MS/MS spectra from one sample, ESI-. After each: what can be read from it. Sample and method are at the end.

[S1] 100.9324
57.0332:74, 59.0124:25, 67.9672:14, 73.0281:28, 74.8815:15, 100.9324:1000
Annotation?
No formula scored well. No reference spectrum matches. Eluted at 1.5 min. Energy setting: 30.

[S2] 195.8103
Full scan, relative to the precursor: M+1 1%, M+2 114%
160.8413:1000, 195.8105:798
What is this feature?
Likely inorganic or metal-containing ion. A better scan would help confirm this. Eluted at 1.5 min. Energy setting: 30.

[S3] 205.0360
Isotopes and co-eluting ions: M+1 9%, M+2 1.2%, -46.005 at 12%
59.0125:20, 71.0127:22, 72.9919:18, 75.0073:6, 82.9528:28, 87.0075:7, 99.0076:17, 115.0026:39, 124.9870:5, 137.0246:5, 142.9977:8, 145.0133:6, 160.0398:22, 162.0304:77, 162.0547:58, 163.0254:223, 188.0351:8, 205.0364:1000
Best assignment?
Fragments with one fitting formula: 115.0026 C4H3O4-, 99.0076 C4H3O3-, 72.9919 C2HO3-, 71.0127 C3H3O2-, 59.0125 C2H3O2-. No formula scored well. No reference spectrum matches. Eluted at 1.5 min. Energy setting: 30.

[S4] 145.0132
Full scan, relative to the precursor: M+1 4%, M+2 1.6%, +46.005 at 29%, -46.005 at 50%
59.0126:83 <C2H3O2- (C3H2O3 lost)>, 71.0125:329 <C3H3O2- (C2H2O3 lost)>, 72.9919:1000 <C2HO3- (C3H4O2 lost)>, 87.0074:80 <C3H3O3- (C2H2O2 lost)>, 115.0027:157 <C4H3O4- (CH2O lost)>, 115.9195:332
Which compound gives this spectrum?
Best ion formula, uncertain: C5H5O5-. Eluted at 1.6 min. Energy setting: 30.

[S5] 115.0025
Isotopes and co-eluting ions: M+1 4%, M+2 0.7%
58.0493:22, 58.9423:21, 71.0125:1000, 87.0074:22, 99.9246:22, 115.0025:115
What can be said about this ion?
Neutral losses: CO2 to 71.0125. Fragments with one fitting formula: 71.0125 C3H3O2-. No formula scored well. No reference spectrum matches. Eluted at 1.5 min. Energy setting: 30.

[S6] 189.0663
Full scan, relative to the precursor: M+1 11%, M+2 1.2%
51.0502:20, 55.0177:144 <C3H3O- (C7H6N2O lost)>, 59.0125:747 <C2H3O2- (C8H6N2 lost)>, 60.9918:1000, 71.0126:447 <C3H3O2- (C7H6N2 lost)>, 72.9917:31, 73.0283:144 <C3H5O2- (C7H4N2 lost)>, 82.9528:527, 83.0125:31, 87.0076:124, 89.0225:21, 99.0077:297, 100.9524:46, 115.0025:987, 115.0390:26, 116.0499:27, 127.0018:27, 128.0497:105 <C9H6N- (CH3NO2 lost)>, 133.0392:22, 137.0206:25, 143.8645:54, 144.0445:839 <C9H6NO- (CH3NO lost)>, 145.0134:154, 146.0601:869 <C9H8NO- (HNCO lost)>, 150.9704:21, 161.8753:37, 162.0555:201 <C9H8NO2- (HCN lost)>, 171.2051:26, 172.0393:306 <C10H6NO2- (NH3 lost)>, 189.0663:835 <C10H9N2O2- precursor>
Identity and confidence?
C10H9N2O2-; most likely C10H10N2O2 as [M-H]-. No structure assigned. Likely class: Indoles and derivatives. A better scan would help confirm this. Eluted at 1.5 min. Energy setting: 30.
Candidates for C10H10N2O2 [M-H]-, with the chance of each: 2-(2-hydroxy-1H-indol-3-yl)acetamide, NC(=O)Cc1c(O)[nH]c2ccccc12: 0.22; 2-(4-hydroxy-1H-indol-3-yl)acetamide, NC(=O)Cc1c[nH]c2cccc(O)c12: 0.14; 2-(1-hydroxyindol-3-yl)acetamide, NC(=O)Cc1cn(O)c2ccccc12: 0.03; 2-(5-hydroxy-1H-indol-3-yl)acetamide, NC(=O)Cc1c[nH]c2ccc(O)cc12: 0.03; none of these: 0.58

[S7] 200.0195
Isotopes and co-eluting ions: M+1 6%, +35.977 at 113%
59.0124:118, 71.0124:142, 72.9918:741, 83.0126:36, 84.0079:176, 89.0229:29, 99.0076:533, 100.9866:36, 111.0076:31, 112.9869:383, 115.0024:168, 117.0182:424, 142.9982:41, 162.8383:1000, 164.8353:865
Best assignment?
Fragments with one fitting formula: 115.0024 C4H3O4-, 99.0076 C4H3O3-, 84.0079 C3H2NO2-, 72.9918 C2HO3-, 71.0124 C3H3O2-, 59.0124 C2H3O2-. No formula scored well. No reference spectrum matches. Eluted at 1.6 min. Energy setting: 30.

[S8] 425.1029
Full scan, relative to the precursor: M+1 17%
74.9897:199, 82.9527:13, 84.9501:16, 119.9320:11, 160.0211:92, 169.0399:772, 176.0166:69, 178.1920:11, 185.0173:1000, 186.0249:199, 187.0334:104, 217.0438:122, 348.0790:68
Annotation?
Formula candidates: C18H21N2O8S- (85% of fragment height). The first would be C18H22N2O8S as [M-H]-. Assuming C18H21N2O8S-: peaks explained: 217.0438 C7H9N2O6-, 187.0334 C6H7N2O5-, 186.0249 C3H8NO8-, 176.0166 C9H6NOS-, 160.0211 C9H6NS-, 74.9897 C2H3OS-. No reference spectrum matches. Eluted at 1.6 min. Energy setting: 30.

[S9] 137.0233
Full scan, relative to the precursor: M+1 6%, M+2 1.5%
81.0872:31, 93.0334:1000 <C6H5O- (CO2 lost)>, 137.0233:324 <C7H5O3- precursor>
Annotation?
C7H5O3-; most likely C7H6O3 as [M-H]-. No structure assigned. A better scan would help confirm this. Eluted at 1.6 min. Energy setting: 30.
Candidates for C7H6O3 [M-H]-, with the chance of each: Salicylic acid, O=C(O)c1ccccc1O: 0.23; 4-Hydroxybenzoic acid, O=C(O)c1ccc(O)cc1: 0.12; O=C(O)C1=CC(=CO)C=C1: 0.07; 3-hydroxybenzoic acid, O=C(O)c1cccc(O)c1: 0.07; none of these: 0.51

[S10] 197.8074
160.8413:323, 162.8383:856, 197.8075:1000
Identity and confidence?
Likely inorganic or metal-containing ion. A better scan would help confirm this. Eluted at 1.5 min. Energy setting: 30.

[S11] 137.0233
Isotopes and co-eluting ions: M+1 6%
92.9188:24, 93.0333:1000 <C6H5O- (CO2 lost)>, 137.0235:273 <C7H5O3- precursor>
What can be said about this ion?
C7H5O3-; most likely C7H6O3 as [M-H]-. No structure assigned. Eluted at 1.5 min. Energy setting: 30.
Candidates for C7H6O3 [M-H]-, with the chance of each: Salicylic acid, O=C(O)c1ccccc1O: 0.28; 4-Hydroxybenzoic acid, O=C(O)c1ccc(O)cc1: 0.15; O=C(O)C1=CC(=CO)C=C1: 0.09; 3-hydroxybenzoic acid, O=C(O)c1cccc(O)c1: 0.09; none of these: 0.39

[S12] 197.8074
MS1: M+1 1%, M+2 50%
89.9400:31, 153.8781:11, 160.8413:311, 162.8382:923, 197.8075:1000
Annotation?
Likely inorganic or metal-containing ion. Eluted at 1.6 min. Energy setting: 30.

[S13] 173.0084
57.0333:32, 59.0125:541 <C2H3O2- (C4H2O4 lost)>, 71.0126:479 <C3H3O2- (C3H2O4 lost)>, 72.9918:110 <C2HO3- (C4H4O3 lost)>, 73.0283:42 <C3H5O2- (C3O4 lost)>, 75.0967:17, 83.0125:30, 83.0488:30, 85.0288:17, 89.0230:177 <C3H5O3- (C3O3 lost)>, 97.0032:348, 97.0614:18, 97.9870:91, 99.0075:244 <C4H3O3- (C2H2O3 lost)>, 102.0185:33, 111.0076:78 <C5H3O3- (CH2O3 lost)>, 111.0804:653, 112.9872:187 <C4HO4- (C2H4O2 lost)>, 112.9981:1000, 115.0023:81, 115.0391:20, 117.0182:768 <C4H5O4- (C2O2 lost)>, 124.9871:25, 128.8774:39, 129.0910:43, 130.0129:22, 140.9935:35, 142.9978:120 <C5H3O5- (CH2O lost)>, 155.0090:26, 155.0710:23
Which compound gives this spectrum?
Composition C6H5O6-; not identified further. The spectrum may be mixed. Eluted at 1.6 min. Energy setting: 30.

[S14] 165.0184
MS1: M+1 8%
78.9844:49, 121.0284:1000 <C7H5O2- (CO2 lost)>, 165.0185:472 <C8H5O4- precursor>
Identity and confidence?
C8H5O4-; most likely C8H6O4 as [M-H]-. No structure assigned. A better scan would help confirm this. Eluted at 1.5 min. Energy setting: 30.

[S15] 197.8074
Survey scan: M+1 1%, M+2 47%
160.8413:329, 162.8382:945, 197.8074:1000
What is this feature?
Likely inorganic or metal-containing ion. A better scan would help confirm this. Eluted at 1.6 min. Energy setting: 30.

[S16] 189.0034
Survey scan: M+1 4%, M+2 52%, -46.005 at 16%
55.0177:64 <C3H3O- (C3H2O6 lost)>, 59.0125:264 <C2H3O2- (C4H2O5 lost)>, 60.9918:367 <CHO3- (C5H4O4 lost)>, 71.0124:156 <C3H3O2- (C3H2O5 lost)>, 73.0283:59 <C3H5O2- (C3O5 lost)>, 82.9529:1000, 87.0076:73 <C3H3O3- (C3H2O4 lost)>, 99.0075:88 <C4H3O3- (C2H2O4 lost)>, 100.9523:22, 115.0025:397 <C4H3O4- (C2H2O3 lost)>, 121.9741:12, 127.0024:18, 143.8644:17, 144.0447:20, 145.0134:73 <C5H5O5- (CO2 lost)>, 146.0609:17, 185.8086:12
What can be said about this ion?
Composition C6H5O7-; not identified further. Eluted at 1.6 min. Energy setting: 30.

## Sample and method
Organism or sample type: Arabidopsis thaliana
Instrument: Thermo Q Exactive HF hybrid Orbitrap
Preparation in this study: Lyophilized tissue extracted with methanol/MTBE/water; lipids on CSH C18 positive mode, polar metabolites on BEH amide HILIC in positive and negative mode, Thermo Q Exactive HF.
Method: HILIC amide, negative mode
Material: plant tissue
Project: Arabidopsis Nit1 knockout metabolomics
Repository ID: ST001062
